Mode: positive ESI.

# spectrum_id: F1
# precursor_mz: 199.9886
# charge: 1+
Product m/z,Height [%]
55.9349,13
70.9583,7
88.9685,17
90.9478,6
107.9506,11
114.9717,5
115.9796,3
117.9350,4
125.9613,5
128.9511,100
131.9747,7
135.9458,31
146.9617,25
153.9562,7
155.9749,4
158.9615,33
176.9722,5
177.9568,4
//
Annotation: Likely inorganic or metal-containing ion. Confidence 0.80. Retention time: 0.1 min.

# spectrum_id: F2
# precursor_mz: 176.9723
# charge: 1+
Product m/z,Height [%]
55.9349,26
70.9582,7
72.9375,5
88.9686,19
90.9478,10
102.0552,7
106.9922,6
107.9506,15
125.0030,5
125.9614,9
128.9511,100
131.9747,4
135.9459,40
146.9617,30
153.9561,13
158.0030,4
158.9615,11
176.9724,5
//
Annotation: Likely inorganic or metal-containing ion. Confidence 0.80. Retention time: 0.1 min.

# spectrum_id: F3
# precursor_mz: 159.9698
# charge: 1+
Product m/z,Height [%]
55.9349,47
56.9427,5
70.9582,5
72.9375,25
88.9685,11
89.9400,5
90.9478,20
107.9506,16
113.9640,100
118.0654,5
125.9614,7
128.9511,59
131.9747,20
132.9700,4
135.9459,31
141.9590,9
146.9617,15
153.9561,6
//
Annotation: Likely inorganic or metal-containing ion. Confidence 0.80. Retention time: 0.1 min.

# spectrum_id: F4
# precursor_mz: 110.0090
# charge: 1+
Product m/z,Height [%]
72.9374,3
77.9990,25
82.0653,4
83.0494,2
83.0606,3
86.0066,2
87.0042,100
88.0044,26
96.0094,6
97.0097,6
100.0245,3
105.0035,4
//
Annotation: Likely magnesium adduct ion: MgC3H4NO2+. Confidence 0.94. Retention time: 0.1 min.

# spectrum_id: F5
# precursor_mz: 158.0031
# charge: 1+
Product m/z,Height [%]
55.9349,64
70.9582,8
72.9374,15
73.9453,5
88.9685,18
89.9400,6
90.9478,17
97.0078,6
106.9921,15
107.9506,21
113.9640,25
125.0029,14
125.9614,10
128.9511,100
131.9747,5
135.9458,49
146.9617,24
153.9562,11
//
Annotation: Likely inorganic or metal-containing ion. Confidence 0.80. Retention time: 0.1 min.

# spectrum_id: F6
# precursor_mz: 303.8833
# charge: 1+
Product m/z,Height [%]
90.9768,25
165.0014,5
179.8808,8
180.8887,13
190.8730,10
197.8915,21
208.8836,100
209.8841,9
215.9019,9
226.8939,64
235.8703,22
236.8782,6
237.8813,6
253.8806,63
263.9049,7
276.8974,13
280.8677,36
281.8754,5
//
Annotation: Likely inorganic or metal-containing ion. Confidence 0.80. Retention time: 0.1 min.

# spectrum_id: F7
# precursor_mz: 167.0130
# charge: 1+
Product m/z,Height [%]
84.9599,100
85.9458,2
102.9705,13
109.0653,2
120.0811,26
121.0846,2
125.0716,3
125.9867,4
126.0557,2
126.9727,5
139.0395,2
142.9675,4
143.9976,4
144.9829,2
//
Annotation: Likely calcium adduct ion: CaC5H7N2O2+. Confidence 0.86. Retention time: 0.1 min.

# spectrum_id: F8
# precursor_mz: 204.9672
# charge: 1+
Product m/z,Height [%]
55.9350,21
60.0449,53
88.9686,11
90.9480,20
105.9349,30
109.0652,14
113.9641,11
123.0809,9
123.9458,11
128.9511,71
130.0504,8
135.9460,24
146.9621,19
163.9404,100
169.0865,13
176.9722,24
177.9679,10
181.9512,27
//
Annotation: Likely inorganic or metal-containing ion. Confidence 0.80. Retention time: 0.1 min.

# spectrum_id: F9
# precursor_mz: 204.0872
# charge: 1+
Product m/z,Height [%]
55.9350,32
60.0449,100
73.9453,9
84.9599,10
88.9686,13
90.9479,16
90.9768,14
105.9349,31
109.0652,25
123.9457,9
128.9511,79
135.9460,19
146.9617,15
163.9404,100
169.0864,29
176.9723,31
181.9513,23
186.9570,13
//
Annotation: The ion is C8H14NO5+. This scan alone may not settle the call. Some main peaks are unassigned, so the spectrum may be mixed. Retention time: 0.2 min.

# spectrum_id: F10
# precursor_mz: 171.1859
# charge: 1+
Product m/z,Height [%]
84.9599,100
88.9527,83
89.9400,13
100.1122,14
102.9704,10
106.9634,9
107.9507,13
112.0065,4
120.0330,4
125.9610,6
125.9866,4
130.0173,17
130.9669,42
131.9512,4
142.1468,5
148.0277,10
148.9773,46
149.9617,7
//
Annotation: Best ion formula, uncertain: C10H23N2+. This scan alone may not settle the call. Some main peaks are unassigned, so the spectrum may be mixed. Retention time: 0.2 min.

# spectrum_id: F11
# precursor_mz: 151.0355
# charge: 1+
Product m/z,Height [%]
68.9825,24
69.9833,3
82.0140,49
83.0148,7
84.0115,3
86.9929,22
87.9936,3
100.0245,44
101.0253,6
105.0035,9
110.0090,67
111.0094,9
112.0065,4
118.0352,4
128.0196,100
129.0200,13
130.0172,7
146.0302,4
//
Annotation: Likely magnesium adduct ion: MgC5H7N2O2+. Confidence 0.79. Retention time: 0.2 min.

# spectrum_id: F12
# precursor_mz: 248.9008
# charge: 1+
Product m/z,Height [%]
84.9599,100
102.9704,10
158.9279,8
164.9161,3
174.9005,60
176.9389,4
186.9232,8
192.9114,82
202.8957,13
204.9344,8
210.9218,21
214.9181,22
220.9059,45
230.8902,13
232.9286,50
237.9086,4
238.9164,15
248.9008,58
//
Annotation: Likely inorganic or metal-containing ion. Confidence 0.80. Retention time: 0.2 min.

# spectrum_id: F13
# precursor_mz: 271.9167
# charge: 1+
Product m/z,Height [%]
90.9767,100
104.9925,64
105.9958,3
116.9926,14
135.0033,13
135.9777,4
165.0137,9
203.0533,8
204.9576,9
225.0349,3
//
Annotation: Likely inorganic or metal-containing ion. This scan alone may not settle the call. Confidence 0.78. Retention time: 0.2 min.

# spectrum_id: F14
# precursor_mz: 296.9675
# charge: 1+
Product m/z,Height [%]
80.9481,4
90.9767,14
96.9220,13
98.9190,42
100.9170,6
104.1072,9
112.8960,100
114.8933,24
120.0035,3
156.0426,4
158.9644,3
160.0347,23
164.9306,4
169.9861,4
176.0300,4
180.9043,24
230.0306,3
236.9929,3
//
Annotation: Likely inorganic or metal-containing ion. Confidence 0.65. Retention time: 0.2 min.

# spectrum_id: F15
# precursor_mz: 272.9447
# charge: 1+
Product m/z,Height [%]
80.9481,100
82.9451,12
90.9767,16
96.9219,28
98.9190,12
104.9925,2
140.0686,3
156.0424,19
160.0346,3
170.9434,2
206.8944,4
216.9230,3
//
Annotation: Likely inorganic or metal-containing ion. Confidence 0.80. Retention time: 0.2 min.

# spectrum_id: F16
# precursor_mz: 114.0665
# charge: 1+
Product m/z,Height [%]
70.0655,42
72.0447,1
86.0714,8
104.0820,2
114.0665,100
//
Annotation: The ion is C4H8N3O+. Retention time: 0.3 min.

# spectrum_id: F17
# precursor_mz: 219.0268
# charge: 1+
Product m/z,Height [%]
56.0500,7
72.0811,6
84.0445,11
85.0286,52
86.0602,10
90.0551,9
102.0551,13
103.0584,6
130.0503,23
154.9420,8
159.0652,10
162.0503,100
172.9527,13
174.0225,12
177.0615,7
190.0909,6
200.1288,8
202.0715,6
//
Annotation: Best ion formula, uncertain: C6H12KO6+. This scan alone may not settle the call. Some main peaks are unassigned, so the spectrum may be mixed. Retention time: 0.3 min.

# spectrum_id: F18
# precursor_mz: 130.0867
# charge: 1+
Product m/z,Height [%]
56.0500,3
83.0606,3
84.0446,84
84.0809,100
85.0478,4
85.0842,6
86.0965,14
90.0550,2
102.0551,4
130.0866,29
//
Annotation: [M+H]+ of C6H11NO2; best candidate, uncertain: Pipecolic acid, O=C(O)C1CCCCN1. Likely class: Carboxylic acids and derivatives. Confidence 0.69. Retention time: 0.3 min.
Ranked candidates for C6H11NO2 [M+H]+: Pipecolic acid, O=C(O)C1CCCCN1, p=69%; not listed, p=31%
Assigned peaks: 84.0446: C4H6NO+ (loss of C2H6O); 84.0809: C5H10N+ (loss of CH2O2); 86.0965: C5H12N+ (loss of CO2); 102.0551: C4H8NO2+ (loss of C2H4); 130.0866: C6H12NO2+ precursor

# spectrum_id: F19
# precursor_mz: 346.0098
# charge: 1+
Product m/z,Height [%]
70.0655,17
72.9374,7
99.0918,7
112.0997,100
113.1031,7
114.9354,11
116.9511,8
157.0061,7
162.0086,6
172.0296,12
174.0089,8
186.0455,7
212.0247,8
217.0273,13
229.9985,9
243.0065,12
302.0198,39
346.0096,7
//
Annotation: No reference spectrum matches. No formula scored well. Precursor loses CO2 to 302.0198. Fragments with one fitting formula: 99.0918 C5H11N2+, 70.0655 C4H8N+. Possible markers: 70.0655 (proline immonium). Retention time: 0.3 min.

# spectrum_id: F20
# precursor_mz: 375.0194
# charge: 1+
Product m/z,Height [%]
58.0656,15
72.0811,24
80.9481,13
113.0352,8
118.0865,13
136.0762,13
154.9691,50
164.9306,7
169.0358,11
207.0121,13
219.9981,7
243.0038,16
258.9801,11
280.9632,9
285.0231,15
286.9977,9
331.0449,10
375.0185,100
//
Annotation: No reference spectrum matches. No formula scored well. Fragments with one fitting formula: 136.0762 C8H10NO+, 118.0865 C5H12NO2+, 113.0352 C4H5N2O2+, 72.0811 C4H10N+, 58.0656 C3H8N+. Possible markers: 136.0762 (tyrosine immonium). Retention time: 0.3 min.

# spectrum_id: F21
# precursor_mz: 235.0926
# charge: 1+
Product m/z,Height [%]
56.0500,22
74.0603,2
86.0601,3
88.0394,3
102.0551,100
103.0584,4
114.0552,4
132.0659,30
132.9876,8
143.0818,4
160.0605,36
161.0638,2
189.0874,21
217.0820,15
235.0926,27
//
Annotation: Likely Ethylenediaminetriacetic acid, O=C(O)CNCCN(CC(=O)O)CC(=O)O (C8H14N2O6, [M+H]+). Likely class: Carboxylic acids and derivatives. Confidence 0.71. Retention time: 0.3 min.
Ranked candidates for C8H14N2O6 [M+H]+: Ethylenediaminetriacetic acid, O=C(O)CNCCN(CC(=O)O)CC(=O)O, p=71%; not listed, p=29%
Assigned peaks: 56.0500: C3H6N+ (loss of C5H9NO6); 102.0551: C4H8NO2+ (piece *CCNCC(=O)O); 132.0659: C5H10NO3+ (loss of C3H5NO3); 132.9876: C2HN2O5+ (loss of C6H14O); 160.0605: C6H10NO4+ (piece *CCN(CC(=O)O)CC(=O)O); 189.0874: C7H13N2O4+ (loss of CH2O2); 217.0820: C8H13N2O5+ (loss of H2O); 235.0926: C8H15N2O6+ precursor

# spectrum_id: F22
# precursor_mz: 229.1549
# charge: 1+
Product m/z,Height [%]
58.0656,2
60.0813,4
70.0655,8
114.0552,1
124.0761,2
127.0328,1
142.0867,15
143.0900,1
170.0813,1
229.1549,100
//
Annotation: Likely Tmap, CC(C(=O)N1CCCC1C(=O)[O-])[N+](C)(C)C (C11H21N2O3, [M]+). Likely class: Carboxylic acids and derivatives. Confidence 0.71. Retention time: 0.4 min.
Ranked candidates for C11H20N2O3 [M]+: Tmap, CC(C(=O)N1CCCC1C(=O)[O-])[N+](C)(C)C, p=71%; not listed, p=29%
Assigned peaks: 58.0656: C3H8N+ (loss of C8H13NO3); 60.0813: C3H10N+ protonated trimethylamine; 70.0655: C4H8N+ pyrrolinium (proline/pyrrolidine immonium); 114.0552: C5H8NO2+ (loss of C6H13NO); 124.0761: C7H10NO+ (loss of C4H11NO2); 142.0867: C7H12NO2+ (loss of C4H9NO); 170.0813: C8H12NO3+ (loss of C3H9N); 229.1549: C11H21N2O3+ precursor

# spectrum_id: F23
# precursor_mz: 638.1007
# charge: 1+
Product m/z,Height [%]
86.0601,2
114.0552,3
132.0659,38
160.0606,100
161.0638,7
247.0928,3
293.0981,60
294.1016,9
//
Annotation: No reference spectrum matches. No formula scored well. Fragments with one fitting formula: 160.0606 C6H10NO4+, 132.0659 C5H10NO3+. Retention time: 0.4 min.

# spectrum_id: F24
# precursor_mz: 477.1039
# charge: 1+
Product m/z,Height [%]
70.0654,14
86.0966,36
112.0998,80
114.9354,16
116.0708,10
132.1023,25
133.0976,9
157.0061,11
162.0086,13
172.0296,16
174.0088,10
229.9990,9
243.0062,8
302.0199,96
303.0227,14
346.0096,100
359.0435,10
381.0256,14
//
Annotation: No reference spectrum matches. No formula scored well. Fragments with one fitting formula: 133.0976 C5H13N2O2+, 132.1023 C6H14NO2+, 116.0708 C5H10NO2+, 86.0966 C5H12N+, 70.0654 C4H8N+. Possible markers: 86.0966 (leucine or isoleucine immonium). Retention time: 0.4 min.

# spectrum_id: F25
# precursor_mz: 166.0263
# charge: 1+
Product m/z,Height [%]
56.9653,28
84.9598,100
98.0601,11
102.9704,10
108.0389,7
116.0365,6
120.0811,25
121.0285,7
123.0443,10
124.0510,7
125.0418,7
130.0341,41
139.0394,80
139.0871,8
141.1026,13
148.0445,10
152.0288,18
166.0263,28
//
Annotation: Likely calcium adduct ion: CaC2H10N2O4+. Confidence 0.53. Retention time: 0.4 min.

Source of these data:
Organism: Homo sapiens
Mass spectrometer: Q Exactive
Study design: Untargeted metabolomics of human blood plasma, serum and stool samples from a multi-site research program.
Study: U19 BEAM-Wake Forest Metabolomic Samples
Keywords: Serum, Plasma, Fecal
MassIVE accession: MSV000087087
